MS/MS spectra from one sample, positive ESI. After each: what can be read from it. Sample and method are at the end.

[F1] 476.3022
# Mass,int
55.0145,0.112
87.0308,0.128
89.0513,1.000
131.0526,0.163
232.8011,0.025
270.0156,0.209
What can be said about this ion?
Tentative composition C20H46NO11+. A better scan would help confirm this. Much of the strong signal is not assigned to this ion. Observed at 1.0 min.

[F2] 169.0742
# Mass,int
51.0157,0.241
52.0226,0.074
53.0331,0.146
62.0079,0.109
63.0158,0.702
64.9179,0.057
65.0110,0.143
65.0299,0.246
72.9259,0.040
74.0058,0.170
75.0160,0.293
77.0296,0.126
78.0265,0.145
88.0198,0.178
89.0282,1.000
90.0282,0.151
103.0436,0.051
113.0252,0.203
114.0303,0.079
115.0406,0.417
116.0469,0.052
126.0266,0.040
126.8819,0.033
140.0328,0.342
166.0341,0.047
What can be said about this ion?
Ion formula C11H9N2+; adduct and structure open. A better scan would help confirm this. Much of the strong signal is not assigned to this ion. Observed at 1.1 min.

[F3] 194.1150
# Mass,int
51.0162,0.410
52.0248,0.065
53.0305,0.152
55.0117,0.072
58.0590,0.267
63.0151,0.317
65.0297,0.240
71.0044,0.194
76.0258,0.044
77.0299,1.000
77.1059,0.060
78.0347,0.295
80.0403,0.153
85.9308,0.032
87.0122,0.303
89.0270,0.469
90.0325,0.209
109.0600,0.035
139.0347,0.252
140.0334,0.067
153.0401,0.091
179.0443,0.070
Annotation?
Tentative composition C11H16NO2+. A better scan would help confirm this. Much of the strong signal is not assigned to this ion. Observed at 1.1 min.

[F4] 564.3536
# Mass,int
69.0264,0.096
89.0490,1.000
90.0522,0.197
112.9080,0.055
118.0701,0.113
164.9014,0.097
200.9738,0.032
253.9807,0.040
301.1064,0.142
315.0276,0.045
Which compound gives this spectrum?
Ion formula C24H54NO13+; adduct and structure open. A better scan would help confirm this. Much of the strong signal is not assigned to this ion. Observed at 1.1 min.

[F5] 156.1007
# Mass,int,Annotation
50.0177,0.131,
51.0225,1.000,C4H3+
53.9383,0.159,
55.9349,0.240,
56.9634,0.193,
58.0647,0.048,C3H8N+
63.0223,0.176,C5H3+
66.0440,0.156,
68.0513,0.199,
74.0155,0.054,
75.0212,0.115,
77.0385,0.125,C6H5+
78.0340,0.209,C5H4N+
90.0361,0.098,
102.0415,0.106,
115.0487,0.146,
141.0542,0.107,
Which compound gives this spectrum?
Tentative composition C8H14NO2+. Observed at 1.1 min.

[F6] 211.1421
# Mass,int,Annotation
51.0222,0.439,C4H3+
51.0460,0.017,
54.0323,0.102,C3H4N+
55.0537,0.080,C4H7+
55.9323,0.223,
57.0203,0.334,
57.0568,0.174,
59.9304,0.042,
61.0101,0.175,
65.0383,0.207,C5H5+
68.0489,0.164,C4H6N+
69.0080,0.094,C2HN2O+
69.0564,0.114,
70.0650,1.000,C4H8N+
71.0604,0.230,C3H7N2+
77.0378,0.093,C6H5+
80.0472,0.059,
81.0310,0.233,
97.0340,0.051,
139.0569,0.050,
Annotation?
Tentative composition C11H19N2O2+. Observed at 1.2 min.

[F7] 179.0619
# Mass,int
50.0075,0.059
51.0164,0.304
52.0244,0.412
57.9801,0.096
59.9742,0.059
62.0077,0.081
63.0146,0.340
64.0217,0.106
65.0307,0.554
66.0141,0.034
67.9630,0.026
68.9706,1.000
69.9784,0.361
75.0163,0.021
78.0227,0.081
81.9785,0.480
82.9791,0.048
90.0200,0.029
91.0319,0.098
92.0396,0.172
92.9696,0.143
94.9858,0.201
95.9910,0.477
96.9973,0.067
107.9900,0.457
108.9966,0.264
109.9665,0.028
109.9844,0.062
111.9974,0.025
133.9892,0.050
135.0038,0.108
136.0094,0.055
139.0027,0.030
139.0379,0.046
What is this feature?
Tentative composition C9H11N2S+. A better scan would help confirm this. Much of the strong signal is not assigned to this ion. Observed at 1.2 min.

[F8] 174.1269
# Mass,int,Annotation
51.0226,1.000,C4H3+
63.0221,0.081,C5H3+
65.0379,0.479,C5H5+
66.0447,0.040,
77.0387,0.887,C6H5+
78.0448,0.393,
79.0482,0.107,
89.0371,0.678,C7H5+
90.0457,0.086,
91.0539,0.598,C7H7+
92.0487,0.170,C6H6N+
93.0567,0.148,
101.0350,0.124,
102.0428,0.103,
103.0558,0.406,
115.0561,0.374,
116.0464,0.072,
116.0601,0.056,
127.0481,0.138,
130.0618,0.152,
142.0576,0.181,
143.0695,0.053,
144.0763,0.044,
158.0936,0.026,
Identity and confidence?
[M+H]+ of C12H15N; best candidate, uncertain: 2,2,4-Trimethyl-1,2-dihydroquinoline, CC1=CC(C)(C)Nc2ccccc21. Observed at 1.3 min.
Structure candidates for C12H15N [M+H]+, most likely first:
- 2,2,4-Trimethyl-1,2-dihydroquinoline, CC1=CC(C)(C)Nc2ccccc21, p=0.55
- something else, p=0.45

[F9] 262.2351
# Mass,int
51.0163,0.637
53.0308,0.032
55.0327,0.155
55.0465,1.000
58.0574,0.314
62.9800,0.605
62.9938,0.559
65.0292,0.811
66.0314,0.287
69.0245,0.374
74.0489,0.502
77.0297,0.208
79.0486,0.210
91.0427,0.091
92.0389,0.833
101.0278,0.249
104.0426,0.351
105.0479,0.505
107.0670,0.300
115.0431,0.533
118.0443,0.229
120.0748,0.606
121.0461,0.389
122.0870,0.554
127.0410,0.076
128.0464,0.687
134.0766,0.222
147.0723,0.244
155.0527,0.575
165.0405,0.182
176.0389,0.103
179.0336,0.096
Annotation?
Tentative composition C14H32NO3+. A better scan would help confirm this. Much of the strong signal is not assigned to this ion. Observed at 1.4 min.

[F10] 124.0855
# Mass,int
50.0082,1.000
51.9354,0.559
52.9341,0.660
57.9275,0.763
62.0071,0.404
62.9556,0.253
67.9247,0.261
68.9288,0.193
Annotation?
Reads as inorganic or metal-containing ion. A better scan would help confirm this. Observed at 1.4 min.

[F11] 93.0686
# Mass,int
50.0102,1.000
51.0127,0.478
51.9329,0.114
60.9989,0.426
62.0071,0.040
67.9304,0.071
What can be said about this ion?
Ion formula C7H9+; adduct and structure open. A better scan would help confirm this. Much of the strong signal is not assigned to this ion. Observed at 1.4 min.

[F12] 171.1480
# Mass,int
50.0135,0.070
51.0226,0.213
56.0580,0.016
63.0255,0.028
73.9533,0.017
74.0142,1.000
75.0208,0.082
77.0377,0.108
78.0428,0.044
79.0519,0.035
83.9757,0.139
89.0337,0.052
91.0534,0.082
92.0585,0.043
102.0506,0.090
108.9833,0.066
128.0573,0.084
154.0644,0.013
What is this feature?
Tentative composition C9H19N2O+. A better scan would help confirm this. Observed at 1.6 min.

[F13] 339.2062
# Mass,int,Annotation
57.0686,0.188,C4H9+
59.9909,0.119,
65.0352,0.139,
77.0382,0.570,C6H5+
86.0346,0.118,
90.0468,0.112,
91.0527,0.240,C7H7+
93.0572,0.297,
94.0643,0.142,C6H8N+
104.0459,0.243,
107.0586,0.771,C6H7N2+
108.0666,0.217,
116.0486,0.215,C8H6N+
117.0538,0.144,
118.0362,0.152,
128.0559,0.161,
130.0622,0.116,
132.0629,0.224,
141.0667,0.155,C6H9N2O2+
156.0762,0.139,
160.0569,0.125,
166.0628,0.468,
167.0721,1.000,
178.0684,0.141,
180.0784,0.199,C13H10N+
182.0854,0.255,
183.0902,0.502,C12H11N2+
191.0711,0.455,
193.0864,0.141,
194.0580,0.378,C13H8NO+
194.0850,0.189,
195.0651,0.278,
207.0862,0.150,
208.0947,0.411,
210.0788,0.137,
211.0824,0.410,
What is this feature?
Tentative composition C21H27N2O2+. Observed at 1.6 min.
Structure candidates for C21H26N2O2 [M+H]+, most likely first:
- Vincadifformine, CCC12CCCN3CCC4(C(=C(C(=O)OC)C1)Nc1ccccc14)C32, p=0.25
- something else, p=0.75

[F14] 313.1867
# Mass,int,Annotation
51.0203,0.095,
52.0184,0.124,C3H2N+
52.0306,0.150,
55.0405,0.196,
63.0226,0.101,C5H3+
68.9947,0.095,
69.0349,0.118,C4H5O+
77.0376,0.700,C6H5+
79.0517,0.072,
84.0814,0.087,C5H10N+
91.0514,0.136,C2H7N2O2+
93.0567,0.131,
94.0626,0.132,
96.0424,0.241,C5H6NO+
104.0561,0.116,
107.0704,0.114,
116.0450,0.200,
118.0611,0.131,
130.0678,0.400,
140.0500,0.072,C10H6N+
141.0659,0.185,C6H9N2O2+
142.0656,0.133,C10H8N+
143.0696,0.239,
144.0437,0.119,C9H6NO+
155.0672,0.214,
157.0532,0.153,
157.0802,0.268,
158.0825,0.208,
160.0956,0.157,
168.0708,0.093,
170.0554,0.121,
173.0797,0.099,
185.0702,1.000,C11H9N2O+
186.0723,0.187,
205.0946,0.146,C11H13N2O2+
223.1080,0.136,
Identity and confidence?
Tentative composition C19H25N2O2+. A better scan would help confirm this. Observed at 1.6 min.

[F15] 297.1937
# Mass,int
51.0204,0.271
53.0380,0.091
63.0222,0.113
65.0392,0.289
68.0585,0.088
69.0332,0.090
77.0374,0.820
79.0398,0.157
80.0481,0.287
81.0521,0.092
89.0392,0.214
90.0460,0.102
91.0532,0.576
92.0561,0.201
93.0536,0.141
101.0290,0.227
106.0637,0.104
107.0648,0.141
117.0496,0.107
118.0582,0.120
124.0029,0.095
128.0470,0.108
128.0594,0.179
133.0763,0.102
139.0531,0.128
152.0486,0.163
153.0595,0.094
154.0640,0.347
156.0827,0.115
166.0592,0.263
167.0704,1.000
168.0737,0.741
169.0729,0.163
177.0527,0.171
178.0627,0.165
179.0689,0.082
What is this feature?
Tentative composition C19H25N2O+. A better scan would help confirm this. Much of the strong signal is not assigned to this ion. Observed at 1.7 min.

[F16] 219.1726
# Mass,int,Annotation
51.0215,0.679,C4H3+
53.0005,0.182,C3HO+
57.0707,0.108,C4H9+
63.0212,0.087,C5H3+
65.0374,0.357,C5H5+
66.0389,0.334,
67.0171,0.158,C4H3O+
67.0540,0.053,C5H7+
77.0370,1.000,C6H5+
79.0522,0.217,
91.0542,0.684,C7H7+
92.0556,0.186,
102.0426,0.042,
103.0514,0.181,
105.0687,0.259,C8H9+
106.0736,0.108,
108.9840,0.055,
115.0562,0.334,
115.1303,0.032,
116.0569,0.286,
117.0654,0.073,
117.0880,0.041,
118.0761,0.033,
127.0523,0.158,
128.0583,0.277,
128.0669,0.267,
129.0678,0.349,
130.0715,0.102,
139.0536,0.032,
141.0734,0.025,
145.1031,0.100,
What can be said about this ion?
Ion formula C15H23O+; adduct and structure open. A better scan would help confirm this. Observed at 1.7 min.

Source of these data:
Organism: Antarctic bacteria
Instrument: Agilent QTOF
Preparation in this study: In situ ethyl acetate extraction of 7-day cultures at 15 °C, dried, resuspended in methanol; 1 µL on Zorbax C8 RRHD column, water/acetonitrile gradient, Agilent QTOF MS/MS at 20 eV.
Medium: ES
Treatment: lipopolysaccharide (LPS)
Dataset: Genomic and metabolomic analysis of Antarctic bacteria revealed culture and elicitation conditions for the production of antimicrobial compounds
